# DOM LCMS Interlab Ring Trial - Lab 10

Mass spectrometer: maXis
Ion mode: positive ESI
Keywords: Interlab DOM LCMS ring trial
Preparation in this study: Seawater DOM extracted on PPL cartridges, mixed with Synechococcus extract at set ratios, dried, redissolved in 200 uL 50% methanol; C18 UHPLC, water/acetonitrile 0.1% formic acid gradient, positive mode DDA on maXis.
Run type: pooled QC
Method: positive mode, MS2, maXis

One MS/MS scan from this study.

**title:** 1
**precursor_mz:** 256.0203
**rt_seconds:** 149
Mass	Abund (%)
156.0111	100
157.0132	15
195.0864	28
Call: [M+H]+ of C9H9N3O2S2, probably Sulfathiazole, Nc1ccc(S(=O)(=O)Nc2nccs2)cc1. Likely class: Benzene and substituted derivatives.
Candidates for C9H9N3O2S2 [M+H]+, with the chance of each: 88% Sulfathiazole, Nc1ccc(S(=O)(=O)Nc2nccs2)cc1 | 12% not listed
Peaks: 156.0111: C6H6NO2S+ from *S(=O)(=O)c1ccc(N)cc1
